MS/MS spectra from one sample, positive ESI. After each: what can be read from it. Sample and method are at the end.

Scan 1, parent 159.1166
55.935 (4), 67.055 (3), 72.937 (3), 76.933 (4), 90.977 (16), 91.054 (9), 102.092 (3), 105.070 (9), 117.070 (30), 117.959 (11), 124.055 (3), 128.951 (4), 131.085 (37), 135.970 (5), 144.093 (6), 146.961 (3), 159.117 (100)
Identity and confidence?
Losses from the precursor: C2H4 to 131.085, C3H6 to 117.070, C5H8 to 91.054. Ion formula C12H15+; adduct and structure open. A better scan would help confirm this. RT 5.4 min.

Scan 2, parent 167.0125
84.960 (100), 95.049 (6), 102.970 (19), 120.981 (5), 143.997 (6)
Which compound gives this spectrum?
Reads as calcium adduct ion (CaC5H7N2O2+). RT 5.6 min.

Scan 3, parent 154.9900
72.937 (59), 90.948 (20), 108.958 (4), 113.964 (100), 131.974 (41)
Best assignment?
Likely inorganic or metal-containing ion. RT 5.6 min.

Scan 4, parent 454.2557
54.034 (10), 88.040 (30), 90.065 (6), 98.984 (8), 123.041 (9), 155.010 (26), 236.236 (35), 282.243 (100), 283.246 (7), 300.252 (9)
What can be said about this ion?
Fragments: 282.243 C17H32NO2+, 236.236 C16H30N+, 88.040 C3H6NO2+. Tentatively the lipid LPS O-14:1 (C20H40NO8P, [M+H]+). RT 5.6 min.

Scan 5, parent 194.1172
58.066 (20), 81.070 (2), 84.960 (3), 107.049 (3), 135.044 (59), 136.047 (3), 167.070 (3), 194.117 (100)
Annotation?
Losses from the precursor: C3H9N to 135.044. Peaks explained: 135.044 C8H7O2+, 107.049 C7H7O+, 58.066 C3H8N+. [M]+ of C11H16NO2; best candidate, uncertain: (4-carboxyphenyl)methyl-trimethylazanium, C[N+](C)(C)Cc1ccc(C(=O)O)cc1. RT 5.7 min.
Candidates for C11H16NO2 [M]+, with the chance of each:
  (4-carboxyphenyl)methyl-trimethylazanium, C[N+](C)(C)Cc1ccc(C(=O)O)cc1 56%
  (3-carboxyphenyl)methyl-trimethylazanium, C[N+](C)(C)Cc1cccc(C(=O)O)c1 6%
  not listed 38%

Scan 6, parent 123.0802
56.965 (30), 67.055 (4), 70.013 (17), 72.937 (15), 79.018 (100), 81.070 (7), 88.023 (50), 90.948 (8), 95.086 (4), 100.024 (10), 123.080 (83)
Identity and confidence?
Assigned ions: 81.070 C6H9+, 79.018 C5H3O+, 67.055 C5H7+. C8H11O+; most likely C8H10O as [M+H]+. No structure assigned. RT 5.7 min.

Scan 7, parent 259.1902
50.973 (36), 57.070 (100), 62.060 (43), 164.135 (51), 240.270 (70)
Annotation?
[M+H]+ of C14H26O4; best candidate, uncertain: Valproate pivoxil, CCCC(CCC)C(=O)OCOC(=O)C(C)(C)C. RT 5.8 min.

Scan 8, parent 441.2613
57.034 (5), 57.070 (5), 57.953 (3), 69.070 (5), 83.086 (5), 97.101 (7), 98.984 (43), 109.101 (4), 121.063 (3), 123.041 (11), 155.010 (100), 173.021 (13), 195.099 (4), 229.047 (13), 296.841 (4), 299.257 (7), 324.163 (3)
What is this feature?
Tentatively the lipid LPG O-14:1 (C20H41O8P, [M+H]+). RT 5.9 min.

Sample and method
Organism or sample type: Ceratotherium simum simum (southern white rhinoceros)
Acquired on: Q Exactive
Study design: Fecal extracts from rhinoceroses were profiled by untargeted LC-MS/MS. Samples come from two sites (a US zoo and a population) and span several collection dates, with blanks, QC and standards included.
Extract: methanol-water (1:1)
Latitude and longitude as deposited: 32.88 N, 117.23 W
Material: feces
Setting: zoo
Method: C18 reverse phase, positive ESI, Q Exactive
Sex: female
Health: healthy
Dataset: SD Zoo - Rhino fecal samples 2019
Keywords: Rhino, fecal
